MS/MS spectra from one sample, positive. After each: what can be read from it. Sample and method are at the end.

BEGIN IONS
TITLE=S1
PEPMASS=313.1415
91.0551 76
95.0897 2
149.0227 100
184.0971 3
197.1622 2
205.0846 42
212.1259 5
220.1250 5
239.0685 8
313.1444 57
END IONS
Likely Benzyl butyl phthalate, CCCCOC(=O)c1ccccc1C(=O)OCc1ccccc1 or a close isomer (C19H20O4, [M+H]+). Likely class: Benzene and substituted derivatives. Observed at 116 s.
Chance of each structure for C19H20O4 [M+H]+: Benzyl butyl phthalate, CCCCOC(=O)c1ccccc1C(=O)OCc1ccccc1 (45%) | something else (55%)

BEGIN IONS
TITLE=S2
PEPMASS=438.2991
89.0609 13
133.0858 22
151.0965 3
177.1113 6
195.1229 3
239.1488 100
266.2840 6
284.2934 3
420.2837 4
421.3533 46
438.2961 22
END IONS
Ion formula probably C21H45NO6P+. Observed at 119 s.

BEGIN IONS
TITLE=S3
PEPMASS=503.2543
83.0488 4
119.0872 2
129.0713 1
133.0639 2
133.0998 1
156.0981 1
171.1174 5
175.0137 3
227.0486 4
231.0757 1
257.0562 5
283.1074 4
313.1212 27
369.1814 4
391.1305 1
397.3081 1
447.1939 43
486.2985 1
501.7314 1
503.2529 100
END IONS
Neutral losses: C4H8 to 447.1939. Small ions: 171.1174 C13H15+. Observed at 119 s.

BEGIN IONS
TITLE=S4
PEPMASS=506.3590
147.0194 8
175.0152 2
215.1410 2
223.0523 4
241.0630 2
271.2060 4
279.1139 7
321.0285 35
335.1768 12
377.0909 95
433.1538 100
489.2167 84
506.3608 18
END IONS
Ion formula probably C26H53NO6P+. Much of the strong signal is not assigned to this ion. Observed at 119 s.

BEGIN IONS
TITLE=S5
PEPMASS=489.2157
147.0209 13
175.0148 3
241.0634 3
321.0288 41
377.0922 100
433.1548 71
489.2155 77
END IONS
Ion formula probably C23H39O7P2+. Another ion of the same compound would help confirm this. Observed at 121 s.

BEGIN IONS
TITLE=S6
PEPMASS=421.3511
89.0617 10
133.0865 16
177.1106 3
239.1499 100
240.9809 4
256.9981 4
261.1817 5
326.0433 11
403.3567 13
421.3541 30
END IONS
C23H49O6+; most likely C23H48O6 as [M+H]+. No structure assigned. This scan alone may not settle the call. Observed at 124 s.
Chance of each structure for C23H48O6 [M+H]+: 2-[2-[2-[2-(2-tridecoxyethoxy)ethoxy]ethoxy]ethoxy]ethanol, CCCCCCCCCCCCCOCCOCCOCCOCCOCCO (7%) | CCCCCCCOCCOCCOCCOCCOCCOCCCCCC (3%) | CCCCCCCCCC(CCC)OCCOCCOCCOCCOCCO (3%) | CC(C)CC(C)CCCC(C)CCOCCOCCOCCOCCOCCO (3%) | something else (84%)

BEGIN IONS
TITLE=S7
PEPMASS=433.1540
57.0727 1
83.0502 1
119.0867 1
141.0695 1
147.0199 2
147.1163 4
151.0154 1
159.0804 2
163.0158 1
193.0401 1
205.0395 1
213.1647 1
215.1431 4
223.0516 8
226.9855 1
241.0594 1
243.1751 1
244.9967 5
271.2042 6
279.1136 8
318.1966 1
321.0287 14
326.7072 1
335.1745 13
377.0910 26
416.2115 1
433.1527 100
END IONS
C24H27NaO4P+; most likely C24H27O4P as [M+Na]+. No structure assigned. Another ion of the same compound would help confirm this. Observed at 124 s.

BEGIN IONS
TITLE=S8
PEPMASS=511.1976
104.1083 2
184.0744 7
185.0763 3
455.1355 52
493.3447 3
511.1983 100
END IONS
C23H38NaO7P2+; most likely C23H38O7P2 as [M+Na]+. No structure assigned. Another ion of the same compound would help confirm this. Observed at 125 s.

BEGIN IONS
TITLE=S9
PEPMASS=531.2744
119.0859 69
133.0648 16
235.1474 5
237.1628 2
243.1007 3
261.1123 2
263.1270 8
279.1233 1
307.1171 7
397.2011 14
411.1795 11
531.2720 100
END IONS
Ion formula probably C33H39O6+. Another ion of the same compound would help confirm this. Observed at 125 s.

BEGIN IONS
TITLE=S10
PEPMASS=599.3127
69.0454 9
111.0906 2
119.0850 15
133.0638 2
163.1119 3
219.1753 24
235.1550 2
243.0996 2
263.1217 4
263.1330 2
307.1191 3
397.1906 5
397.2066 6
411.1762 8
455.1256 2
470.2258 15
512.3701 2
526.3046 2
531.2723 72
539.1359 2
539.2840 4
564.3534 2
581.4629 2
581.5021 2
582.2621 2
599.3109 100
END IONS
Small ions: 119.0850 C9H11+, 69.0454 C3H5N2+. Observed at 125 s.

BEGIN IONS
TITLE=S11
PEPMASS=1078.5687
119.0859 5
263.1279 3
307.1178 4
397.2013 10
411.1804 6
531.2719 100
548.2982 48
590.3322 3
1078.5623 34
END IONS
Ion formula probably C66H80NO12+. Another ion of the same compound would help confirm this. Much of the strong signal is not assigned to this ion. Observed at 126 s.

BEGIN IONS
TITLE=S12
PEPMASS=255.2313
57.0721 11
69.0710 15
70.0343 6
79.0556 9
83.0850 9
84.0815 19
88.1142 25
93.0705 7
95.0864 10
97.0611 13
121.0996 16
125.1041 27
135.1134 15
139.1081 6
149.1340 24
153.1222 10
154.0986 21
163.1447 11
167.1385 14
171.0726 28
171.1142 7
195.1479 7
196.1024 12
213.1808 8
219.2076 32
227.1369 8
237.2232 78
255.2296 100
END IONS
Small ions: 95.0864 C7H11+, 83.0850 C6H11+, 69.0710 C5H9+. Observed at 126 s.

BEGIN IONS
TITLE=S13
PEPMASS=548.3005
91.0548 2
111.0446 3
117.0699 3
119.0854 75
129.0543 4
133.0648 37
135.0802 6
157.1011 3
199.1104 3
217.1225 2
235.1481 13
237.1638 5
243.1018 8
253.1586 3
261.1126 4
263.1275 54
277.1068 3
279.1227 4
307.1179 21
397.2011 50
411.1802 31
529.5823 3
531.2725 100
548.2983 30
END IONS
C33H42NO6+; most likely C33H38O6 as [M+NH4]+. No structure assigned. Observed at 127 s.

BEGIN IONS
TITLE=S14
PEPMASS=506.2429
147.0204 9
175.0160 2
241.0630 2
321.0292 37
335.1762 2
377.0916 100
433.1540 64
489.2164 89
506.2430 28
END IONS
C23H42NO7P2+; most likely C23H38O7P2 as [M+NH4]+. No structure assigned. Observed at 129 s.
Chance of each structure for C23H38O7P2 [M+NH4]+: CC(C)(C)c1cc(C(C)(C)C)c(OP2OCC3(CO2)COP(=O)(O)OC3)c(C(C)(C)C)c1 (in silico) (18%) | something else (82%)

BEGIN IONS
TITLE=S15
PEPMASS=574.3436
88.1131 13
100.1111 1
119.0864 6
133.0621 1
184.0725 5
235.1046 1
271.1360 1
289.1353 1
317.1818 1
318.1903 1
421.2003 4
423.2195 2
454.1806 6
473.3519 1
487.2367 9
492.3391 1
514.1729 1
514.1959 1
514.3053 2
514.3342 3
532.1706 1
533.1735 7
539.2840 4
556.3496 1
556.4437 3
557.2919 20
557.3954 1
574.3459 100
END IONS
Small ions: 119.0864 C9H11+, 88.1131 C5H14N+. Observed at 129 s.

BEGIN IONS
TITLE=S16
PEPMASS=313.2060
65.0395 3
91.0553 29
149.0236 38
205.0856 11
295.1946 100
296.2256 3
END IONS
Neutral losses: H2O to 295.1946. Small ions: 91.0553 C7H7+. Observed at 132 s.

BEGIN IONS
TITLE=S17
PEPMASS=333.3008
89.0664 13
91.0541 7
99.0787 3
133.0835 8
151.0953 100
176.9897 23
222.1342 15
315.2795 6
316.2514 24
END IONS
Composition C19H41O4+; not identified further. This scan alone may not settle the call. Observed at 132 s.

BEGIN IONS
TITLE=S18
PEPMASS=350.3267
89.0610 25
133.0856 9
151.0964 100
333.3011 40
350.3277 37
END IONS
Tentatively 2-[2-(2-tridecoxyethoxy)ethoxy]ethanol, CCCCCCCCCCCCCOCCOCCOCCO or a related isomer (C19H40O4, [M+NH4]+). Likely class: Organooxygen compounds. Observed at 132 s.
Chance of each structure for C19H40O4 [M+NH4]+: 2-[2-(2-tridecoxyethoxy)ethoxy]ethanol, CCCCCCCCCCCCCOCCOCCOCCO (51%) | something else (49%)

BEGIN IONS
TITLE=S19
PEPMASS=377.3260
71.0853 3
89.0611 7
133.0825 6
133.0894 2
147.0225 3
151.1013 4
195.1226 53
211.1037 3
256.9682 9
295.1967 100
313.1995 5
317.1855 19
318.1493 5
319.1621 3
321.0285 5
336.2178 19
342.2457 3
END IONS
Ion formula probably C21H45O5+. This scan alone may not settle the call. Observed at 132 s.

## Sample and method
Organism or sample type: Homo sapiens
Method: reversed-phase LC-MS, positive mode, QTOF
Material: plasma
Treatment: rest
Clinical group: healthy control
Data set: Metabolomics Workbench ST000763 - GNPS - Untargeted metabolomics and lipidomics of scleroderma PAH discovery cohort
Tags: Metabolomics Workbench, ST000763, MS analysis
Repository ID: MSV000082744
